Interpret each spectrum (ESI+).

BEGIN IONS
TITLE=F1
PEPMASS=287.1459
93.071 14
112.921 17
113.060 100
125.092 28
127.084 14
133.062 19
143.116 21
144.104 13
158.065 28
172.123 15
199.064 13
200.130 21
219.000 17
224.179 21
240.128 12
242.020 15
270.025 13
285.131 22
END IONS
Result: Losses from the precursor: C6H10O5 to 125.092. Low-mass fragments fit 93.071 C7H9+. Formula: undetermined. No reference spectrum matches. Observed at 1.4 min.

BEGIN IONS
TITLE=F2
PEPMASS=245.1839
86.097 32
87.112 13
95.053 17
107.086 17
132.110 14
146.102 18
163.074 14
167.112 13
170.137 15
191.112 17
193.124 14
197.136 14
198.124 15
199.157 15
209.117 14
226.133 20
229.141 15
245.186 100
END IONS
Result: Ion formula C12H25N2O3+; adduct and structure open. A better scan would help confirm this. Some main peaks are unassigned, so the spectrum may be mixed. Observed at 2.3 min.

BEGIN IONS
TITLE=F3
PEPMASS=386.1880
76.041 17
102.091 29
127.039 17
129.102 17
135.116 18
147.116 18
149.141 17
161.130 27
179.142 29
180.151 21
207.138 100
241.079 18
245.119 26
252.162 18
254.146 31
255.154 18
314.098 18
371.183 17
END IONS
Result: Losses from the precursor: C5H8O4 to 254.146. Low-mass fragments fit 149.141 C5H17N4O+, 76.041 C2H6NO2+. Candidate ion formulas, none certain: C21H28N3O2S+ (score 0.24, explains 91%). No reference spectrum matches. Observed at 2.4 min.

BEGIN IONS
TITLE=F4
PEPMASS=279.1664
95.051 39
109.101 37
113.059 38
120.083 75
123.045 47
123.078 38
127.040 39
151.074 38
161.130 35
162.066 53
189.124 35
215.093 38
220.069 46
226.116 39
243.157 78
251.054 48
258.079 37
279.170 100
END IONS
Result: Best ion formula, uncertain: C15H23N2O3+. A better scan would help confirm this. Some main peaks are unassigned, so the spectrum may be mixed. Observed at 2.5 min.

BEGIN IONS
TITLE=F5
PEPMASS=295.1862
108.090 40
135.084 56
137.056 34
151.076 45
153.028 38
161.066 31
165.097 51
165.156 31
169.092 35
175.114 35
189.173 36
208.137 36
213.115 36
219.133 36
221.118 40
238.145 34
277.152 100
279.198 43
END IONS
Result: Formula: undetermined. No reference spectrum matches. Observed at 3.4 min.

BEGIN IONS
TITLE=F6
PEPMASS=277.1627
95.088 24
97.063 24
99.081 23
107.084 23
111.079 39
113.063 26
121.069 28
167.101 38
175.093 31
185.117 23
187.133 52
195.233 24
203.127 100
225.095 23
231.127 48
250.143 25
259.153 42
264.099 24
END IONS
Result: Losses from the precursor: H2O to 259.153. Formula: undetermined. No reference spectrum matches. Observed at 3.6 min.

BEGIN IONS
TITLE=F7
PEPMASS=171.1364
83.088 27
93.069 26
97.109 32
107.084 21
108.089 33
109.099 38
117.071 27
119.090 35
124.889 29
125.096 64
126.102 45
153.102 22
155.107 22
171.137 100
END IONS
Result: Best ion formula, uncertain: C10H19O2+. Possibly formed in the source. Observed at 4.3 min.

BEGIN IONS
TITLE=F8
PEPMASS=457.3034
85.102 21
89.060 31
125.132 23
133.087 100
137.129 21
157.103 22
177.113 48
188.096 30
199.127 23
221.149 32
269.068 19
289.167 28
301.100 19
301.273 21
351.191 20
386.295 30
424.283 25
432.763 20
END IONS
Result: Low-mass fragments fit 125.132 C9H17+, 89.060 C4H9O2+, 85.102 C6H13+. Often a marker: 89.060 (polyethylene glycol unit); isomers are possible. Formula: undetermined. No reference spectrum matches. Observed at 6.5 min.

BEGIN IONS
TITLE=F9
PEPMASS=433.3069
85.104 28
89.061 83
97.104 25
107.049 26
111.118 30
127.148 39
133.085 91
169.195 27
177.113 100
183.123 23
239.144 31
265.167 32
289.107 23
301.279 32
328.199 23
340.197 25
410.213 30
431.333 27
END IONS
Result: Low-mass fragments fit 169.195 C12H25+, 127.148 C9H19+, 111.118 C8H15+, 89.061 C4H9O2+. Often a marker: 89.061 (polyethylene glycol unit); isomers are possible. Formula: undetermined. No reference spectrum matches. Observed at 6.5 min.

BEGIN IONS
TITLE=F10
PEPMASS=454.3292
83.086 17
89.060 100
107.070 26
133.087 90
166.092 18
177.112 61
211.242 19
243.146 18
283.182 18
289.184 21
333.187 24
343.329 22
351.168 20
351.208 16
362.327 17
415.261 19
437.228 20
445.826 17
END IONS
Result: Low-mass fragments fit 107.070 C4H11O3+, 89.060 C4H9O2+, 83.086 C6H11+. Often a marker: 89.060 (polyethylene glycol unit); isomers are possible. Formula: undetermined. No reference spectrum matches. Observed at 7.5 min.

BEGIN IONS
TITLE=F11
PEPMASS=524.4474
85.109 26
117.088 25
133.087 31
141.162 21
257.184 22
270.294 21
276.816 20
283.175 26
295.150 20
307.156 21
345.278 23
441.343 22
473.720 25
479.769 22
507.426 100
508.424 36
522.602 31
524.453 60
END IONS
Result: Losses from the precursor: NH3 to 507.426. Low-mass fragments fit 141.162 C10H21+. Formula: undetermined. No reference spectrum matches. Observed at 8.0 min.

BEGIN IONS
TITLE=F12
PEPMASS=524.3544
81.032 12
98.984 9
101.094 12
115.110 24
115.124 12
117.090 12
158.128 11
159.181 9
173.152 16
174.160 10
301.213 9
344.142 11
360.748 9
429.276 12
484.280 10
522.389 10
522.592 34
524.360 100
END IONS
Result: Low-mass fragments fit 174.160 C8H20N3O+, 115.124 C6H15N2+. Formula: undetermined. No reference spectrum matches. Observed at 8.1 min.

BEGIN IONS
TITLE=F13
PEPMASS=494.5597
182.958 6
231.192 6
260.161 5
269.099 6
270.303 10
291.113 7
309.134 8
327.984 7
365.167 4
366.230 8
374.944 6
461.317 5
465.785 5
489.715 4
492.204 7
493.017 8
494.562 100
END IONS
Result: Best ion formula, uncertain: C34H72N+. A better scan would help confirm this. Observed at 9.4 min.

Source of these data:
Organism or sample type: Homo sapiens
Instrument: maXis
Material: skin swab, lower back
Clinical group: healthy
Method: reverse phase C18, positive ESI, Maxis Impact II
Time: Week 3
Study: Lululemon clothes study
